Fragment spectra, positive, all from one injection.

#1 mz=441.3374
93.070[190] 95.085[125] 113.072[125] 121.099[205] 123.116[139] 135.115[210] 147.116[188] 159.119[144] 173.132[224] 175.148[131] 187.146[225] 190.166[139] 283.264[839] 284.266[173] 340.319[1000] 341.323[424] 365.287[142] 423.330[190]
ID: Best ion formula, uncertain: C29H45O3+. A better scan would help confirm this. Retention time: 7.0 min.

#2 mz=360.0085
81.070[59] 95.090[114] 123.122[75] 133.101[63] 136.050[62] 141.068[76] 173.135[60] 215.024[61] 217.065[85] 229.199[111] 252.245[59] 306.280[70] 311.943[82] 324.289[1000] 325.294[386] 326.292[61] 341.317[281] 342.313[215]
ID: Fragments with one fitting formula: 133.101 C10H13+, 81.070 C6H9+. No confident formula. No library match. Retention time: 4.9 min.

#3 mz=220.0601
118.064[65] 119.038[52] 119.076[101] 128.048[140] 130.064[45] 143.074[79] 147.044[260] [C9H7O2+ (C2H3NO2 lost)] 147.073[65] 148.044[64] 156.045[66] [C10H6NO+ (CH2O2 + H2O lost)] 158.096[79] 173.043[49] 174.056[657] 175.061[97] 176.109[140] 190.965[46] 192.065[1000] [C10H10NO3+ (CO lost)] 193.070[171]
ID: C11H10NO4+; most likely C11H9NO4 as [M+H]+. No structure assigned. Retention time: 0.7 min.
Structure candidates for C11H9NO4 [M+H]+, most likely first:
- 4-hydroxy-8-methoxyquinoline-2-carboxylic acid, COc1cccc2c(O)cc(C(=O)O)nc12, p=14%
- COc1cc(C(=O)O)nc2c(O)cccc12, p=4%
- something else, p=82%

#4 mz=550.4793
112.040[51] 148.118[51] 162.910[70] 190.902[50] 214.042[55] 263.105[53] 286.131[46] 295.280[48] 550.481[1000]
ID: The ion is C32H65NNaO4+. This ion alone may not settle the call. Retention time: 9.6 min.

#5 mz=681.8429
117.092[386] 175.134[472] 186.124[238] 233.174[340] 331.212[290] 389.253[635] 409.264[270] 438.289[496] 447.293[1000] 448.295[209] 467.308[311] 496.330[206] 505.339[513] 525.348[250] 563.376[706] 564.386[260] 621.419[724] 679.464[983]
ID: Fragments with one fitting formula: 117.092 C6H13O2+. No confident formula. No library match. Retention time: 10.5 min.

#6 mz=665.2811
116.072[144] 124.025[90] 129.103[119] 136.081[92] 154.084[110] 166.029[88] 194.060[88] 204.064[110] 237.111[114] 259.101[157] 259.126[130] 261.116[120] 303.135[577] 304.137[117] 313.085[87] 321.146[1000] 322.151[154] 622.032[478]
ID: No confident formula. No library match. Retention time: 3.5 min.

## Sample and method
Species: Mus musculus
Mass spectrometer: impact
Run details: extract: methanol-water (1:1); method: C18 RP-UHPLC, Bruker Maxis Impact, positive ESI; health: healthy; material: caecum tissue
Data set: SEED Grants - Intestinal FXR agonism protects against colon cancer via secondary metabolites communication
